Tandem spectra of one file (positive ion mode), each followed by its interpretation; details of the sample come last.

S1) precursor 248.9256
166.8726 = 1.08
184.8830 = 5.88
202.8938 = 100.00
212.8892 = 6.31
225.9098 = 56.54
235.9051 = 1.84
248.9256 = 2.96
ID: Reads as inorganic or metal-containing ion. (p = 0.80). Retention 7.5 min.

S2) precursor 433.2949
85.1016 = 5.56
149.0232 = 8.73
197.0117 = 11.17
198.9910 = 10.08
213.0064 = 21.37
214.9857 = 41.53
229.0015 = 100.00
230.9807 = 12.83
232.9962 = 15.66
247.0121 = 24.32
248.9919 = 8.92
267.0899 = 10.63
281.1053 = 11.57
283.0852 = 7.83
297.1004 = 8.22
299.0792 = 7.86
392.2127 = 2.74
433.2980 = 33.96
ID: Composition C26H41O5+; not identified further. May be an in-source fragment. Much of the strong signal is not assigned to this ion. Retention 7.7 min.

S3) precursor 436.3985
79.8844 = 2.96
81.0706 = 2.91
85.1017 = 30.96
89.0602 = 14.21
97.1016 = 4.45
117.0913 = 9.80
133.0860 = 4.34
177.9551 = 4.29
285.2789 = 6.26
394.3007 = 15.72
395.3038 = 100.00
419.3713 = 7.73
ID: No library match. No formula scored well. Low-mass fragments fit 117.0913 C6H13O2+, 89.0602 C4H9O2+, 85.1017 C6H13+. Retention 7.0 min.

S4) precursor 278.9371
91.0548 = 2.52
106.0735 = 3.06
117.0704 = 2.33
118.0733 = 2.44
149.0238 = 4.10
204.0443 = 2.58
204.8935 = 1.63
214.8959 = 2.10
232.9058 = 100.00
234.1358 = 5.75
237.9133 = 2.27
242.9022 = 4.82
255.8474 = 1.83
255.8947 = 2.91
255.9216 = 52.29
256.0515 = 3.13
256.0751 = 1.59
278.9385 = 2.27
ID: Reads as inorganic or metal-containing ion. (p = 0.80). Retention 8.1 min.

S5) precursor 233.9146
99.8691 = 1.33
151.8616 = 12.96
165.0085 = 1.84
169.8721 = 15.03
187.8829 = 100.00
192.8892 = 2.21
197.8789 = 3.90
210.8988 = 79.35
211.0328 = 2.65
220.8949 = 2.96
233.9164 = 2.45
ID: Reads as inorganic or metal-containing ion. (p = 0.80). Retention 7.8 min.

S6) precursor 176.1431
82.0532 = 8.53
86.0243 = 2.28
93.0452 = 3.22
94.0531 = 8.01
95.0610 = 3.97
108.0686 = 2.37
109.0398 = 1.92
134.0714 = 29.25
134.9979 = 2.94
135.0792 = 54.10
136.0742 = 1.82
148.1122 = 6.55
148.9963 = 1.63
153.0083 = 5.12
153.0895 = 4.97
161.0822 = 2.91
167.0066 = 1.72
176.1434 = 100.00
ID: Best ion formula, uncertain: C12H18N+. This spectrum alone may not be enough to confirm it. Retention 7.6 min.

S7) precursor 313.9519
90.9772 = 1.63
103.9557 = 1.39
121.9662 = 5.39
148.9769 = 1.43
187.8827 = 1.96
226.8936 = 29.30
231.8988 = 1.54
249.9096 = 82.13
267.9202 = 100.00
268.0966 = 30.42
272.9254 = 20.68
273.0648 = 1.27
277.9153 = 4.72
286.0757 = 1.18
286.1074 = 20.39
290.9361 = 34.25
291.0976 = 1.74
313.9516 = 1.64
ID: Reads as inorganic or metal-containing ion. (p = 0.80). Retention 7.9 min.

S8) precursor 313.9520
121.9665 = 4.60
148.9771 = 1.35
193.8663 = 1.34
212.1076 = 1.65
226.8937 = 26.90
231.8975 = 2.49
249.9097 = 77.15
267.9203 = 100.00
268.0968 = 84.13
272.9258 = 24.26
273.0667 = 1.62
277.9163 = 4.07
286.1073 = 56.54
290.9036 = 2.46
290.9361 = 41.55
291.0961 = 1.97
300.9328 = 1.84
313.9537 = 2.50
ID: Reads as inorganic or metal-containing ion. (p = 0.80). Retention 7.3 min.

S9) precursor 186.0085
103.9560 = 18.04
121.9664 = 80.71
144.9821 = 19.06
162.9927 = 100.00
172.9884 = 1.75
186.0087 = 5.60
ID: Reads as inorganic or metal-containing ion. (p = 0.80). Retention 7.5 min.

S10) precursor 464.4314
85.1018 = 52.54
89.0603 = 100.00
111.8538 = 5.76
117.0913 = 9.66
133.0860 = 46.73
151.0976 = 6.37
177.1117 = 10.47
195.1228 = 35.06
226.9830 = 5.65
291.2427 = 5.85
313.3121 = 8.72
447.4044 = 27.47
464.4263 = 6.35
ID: [M+NH4]+ of C26H54O5; a weak lead is 2-[2-[2-(2-octadecoxyethoxy)ethoxy]ethoxy]ethanol, CCCCCCCCCCCCCCCCCCOCCOCCOCCOCCO or something close to it. Likely class: Organooxygen compounds. (p = 0.68). Retention 7.7 min.
Candidates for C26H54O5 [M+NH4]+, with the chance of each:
- 2-[2-[2-(2-octadecoxyethoxy)ethoxy]ethoxy]ethanol, CCCCCCCCCCCCCCCCCCOCCOCCOCCOCCO: 68%
- something else: 32%

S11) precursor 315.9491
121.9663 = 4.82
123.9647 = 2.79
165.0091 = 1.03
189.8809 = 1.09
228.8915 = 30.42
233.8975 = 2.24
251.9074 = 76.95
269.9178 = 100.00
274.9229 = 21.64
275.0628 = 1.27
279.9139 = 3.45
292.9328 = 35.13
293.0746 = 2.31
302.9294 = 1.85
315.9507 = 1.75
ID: Reads as inorganic or metal-containing ion. (p = 0.80). Retention 7.8 min.

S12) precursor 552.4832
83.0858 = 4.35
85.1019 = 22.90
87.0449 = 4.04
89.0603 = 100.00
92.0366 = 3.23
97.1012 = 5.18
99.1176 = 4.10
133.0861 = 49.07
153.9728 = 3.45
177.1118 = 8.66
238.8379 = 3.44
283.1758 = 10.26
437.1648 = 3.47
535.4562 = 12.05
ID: [M+NH4]+ of C30H62O7; a weak lead is CCCCCCCCCCCCCCCCCCOCCOCCOCCOCCOCCOCCO or something close to it. (p = 0.64). Retention 7.7 min.
Candidates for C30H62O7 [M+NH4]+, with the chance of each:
- CCCCCCCCCCCCCCCCCCOCCOCCOCCOCCOCCOCCO: 64%
- something else: 36%

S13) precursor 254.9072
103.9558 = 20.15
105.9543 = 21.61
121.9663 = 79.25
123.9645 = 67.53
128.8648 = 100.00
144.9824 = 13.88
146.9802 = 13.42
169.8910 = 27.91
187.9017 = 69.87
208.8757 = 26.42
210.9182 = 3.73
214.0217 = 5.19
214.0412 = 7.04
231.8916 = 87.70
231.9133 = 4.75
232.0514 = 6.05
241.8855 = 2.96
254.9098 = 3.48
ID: Reads as inorganic or metal-containing ion. (p = 0.80). Retention 7.7 min.

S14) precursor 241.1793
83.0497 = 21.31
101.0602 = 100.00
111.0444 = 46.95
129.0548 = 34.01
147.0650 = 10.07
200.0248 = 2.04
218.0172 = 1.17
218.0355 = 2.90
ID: [M+H-H2O]+ of C14H26O4; best candidate, uncertain: dibutyladipate, CCCCOC(=O)CCCCC(=O)OCCCC. (p = 0.52). Retention 7.1 min.
Candidates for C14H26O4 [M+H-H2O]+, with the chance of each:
- dibutyladipate, CCCCOC(=O)CCCCC(=O)OCCCC: 52%
- Diisobutyl adipate, CC(C)COC(=O)CCCCC(=O)OCC(C)C: 10%
- 6-octoxy-6-oxohexanoic acid, CCCCCCCCOC(=O)CCCCC(=O)O: 5%
- Mono(2-ethylhexyl) adipate, CCCCC(CC)COC(=O)CCCCC(=O)O: 5%
- something else: 28%

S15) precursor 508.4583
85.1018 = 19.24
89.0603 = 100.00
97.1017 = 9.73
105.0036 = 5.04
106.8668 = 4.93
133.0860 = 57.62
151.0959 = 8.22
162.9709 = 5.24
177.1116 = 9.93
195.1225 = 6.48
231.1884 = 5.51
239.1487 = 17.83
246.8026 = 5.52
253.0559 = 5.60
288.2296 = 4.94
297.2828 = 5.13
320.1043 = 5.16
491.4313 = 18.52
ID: [M+NH4]+ of C28H58O6; a weak lead is 2-[2-[2-[2-(2-octadecoxyethoxy)ethoxy]ethoxy]ethoxy]ethanol, CCCCCCCCCCCCCCCCCCOCCOCCOCCOCCOCCO or something close to it. Likely class: Organooxygen compounds. (p = 0.58). Retention 7.7 min.
Candidates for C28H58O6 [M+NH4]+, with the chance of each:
- 2-[2-[2-[2-(2-octadecoxyethoxy)ethoxy]ethoxy]ethoxy]ethanol, CCCCCCCCCCCCCCCCCCOCCOCCOCCOCCOCCO: 58%
- something else: 42%

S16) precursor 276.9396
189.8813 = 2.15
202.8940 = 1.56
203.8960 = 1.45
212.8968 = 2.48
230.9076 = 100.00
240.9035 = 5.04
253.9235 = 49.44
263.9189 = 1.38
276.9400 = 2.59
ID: Reads as inorganic or metal-containing ion. (p = 0.80). Retention 7.4 min.

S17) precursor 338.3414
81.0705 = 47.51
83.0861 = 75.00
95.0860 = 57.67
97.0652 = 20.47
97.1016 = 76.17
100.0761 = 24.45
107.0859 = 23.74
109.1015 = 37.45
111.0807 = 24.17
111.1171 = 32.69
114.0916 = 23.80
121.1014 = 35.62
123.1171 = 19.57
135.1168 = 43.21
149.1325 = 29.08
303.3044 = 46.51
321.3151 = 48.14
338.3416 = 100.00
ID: Likely formula C22H43NO ([M+H]+, ion C22H44NO+). (p = 0.98). Retention 7.9 min.

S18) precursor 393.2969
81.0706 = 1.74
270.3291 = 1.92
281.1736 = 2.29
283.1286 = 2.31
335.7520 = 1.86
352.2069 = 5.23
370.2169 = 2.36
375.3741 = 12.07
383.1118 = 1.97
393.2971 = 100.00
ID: Composition C22H42NaO4+; not identified further. Another ion of the same compound would help confirm this. Retention 7.7 min.

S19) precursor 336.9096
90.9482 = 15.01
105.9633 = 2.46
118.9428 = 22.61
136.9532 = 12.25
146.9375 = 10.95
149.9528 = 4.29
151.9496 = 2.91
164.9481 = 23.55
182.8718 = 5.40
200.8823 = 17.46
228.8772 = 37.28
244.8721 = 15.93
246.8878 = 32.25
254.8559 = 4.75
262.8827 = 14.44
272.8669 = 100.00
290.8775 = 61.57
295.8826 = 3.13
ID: Reads as inorganic or metal-containing ion. (p = 0.80). Retention 8.1 min.

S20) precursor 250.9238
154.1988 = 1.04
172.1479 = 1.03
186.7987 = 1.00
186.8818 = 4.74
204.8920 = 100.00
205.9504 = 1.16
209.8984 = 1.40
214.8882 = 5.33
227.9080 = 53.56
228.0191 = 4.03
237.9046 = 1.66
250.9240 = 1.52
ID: Reads as inorganic or metal-containing ion. (p = 0.80). Retention 7.7 min.

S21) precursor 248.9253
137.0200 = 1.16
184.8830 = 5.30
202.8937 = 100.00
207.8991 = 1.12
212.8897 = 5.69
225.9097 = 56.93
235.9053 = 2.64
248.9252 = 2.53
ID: Reads as inorganic or metal-containing ion. (p = 0.80). Retention 8.0 min.

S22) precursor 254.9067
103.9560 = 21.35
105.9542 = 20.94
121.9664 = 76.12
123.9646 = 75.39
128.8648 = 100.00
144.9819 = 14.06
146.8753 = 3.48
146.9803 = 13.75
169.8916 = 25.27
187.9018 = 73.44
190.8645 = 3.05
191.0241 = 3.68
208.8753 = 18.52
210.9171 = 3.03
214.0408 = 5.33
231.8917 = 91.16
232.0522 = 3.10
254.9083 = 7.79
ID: Reads as inorganic or metal-containing ion. (p = 0.80). Retention 7.3 min.

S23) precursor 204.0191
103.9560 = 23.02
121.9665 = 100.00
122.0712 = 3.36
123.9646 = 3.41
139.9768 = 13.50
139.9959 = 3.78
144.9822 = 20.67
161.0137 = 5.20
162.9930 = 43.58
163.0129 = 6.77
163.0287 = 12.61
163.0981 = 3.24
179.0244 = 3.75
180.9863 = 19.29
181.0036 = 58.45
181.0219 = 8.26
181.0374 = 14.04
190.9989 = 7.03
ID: Probably not a sample metabolite as such: iron adduct ion, FeC5H12N2O3+. (p = 0.90). Retention 8.0 min.

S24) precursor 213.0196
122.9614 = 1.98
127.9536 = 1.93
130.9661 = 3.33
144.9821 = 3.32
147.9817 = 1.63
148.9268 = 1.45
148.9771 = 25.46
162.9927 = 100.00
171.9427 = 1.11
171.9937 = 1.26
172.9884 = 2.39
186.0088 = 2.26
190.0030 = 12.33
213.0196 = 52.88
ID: Probably not a sample metabolite as such: iron adduct ion, FeC6H11N3O2+. (p = 0.88). Retention 8.0 min.

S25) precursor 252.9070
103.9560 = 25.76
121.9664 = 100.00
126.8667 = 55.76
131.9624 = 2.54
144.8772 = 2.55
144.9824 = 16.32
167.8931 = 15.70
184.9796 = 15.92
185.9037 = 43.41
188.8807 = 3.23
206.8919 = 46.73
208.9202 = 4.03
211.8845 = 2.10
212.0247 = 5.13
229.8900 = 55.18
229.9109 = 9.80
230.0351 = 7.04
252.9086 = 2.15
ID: Reads as inorganic or metal-containing ion. (p = 0.80). Retention 7.4 min.

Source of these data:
Acquired on: Q Exactive
Preparation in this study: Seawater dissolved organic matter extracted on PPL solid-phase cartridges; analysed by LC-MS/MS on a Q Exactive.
Run type: pooled QC
Title: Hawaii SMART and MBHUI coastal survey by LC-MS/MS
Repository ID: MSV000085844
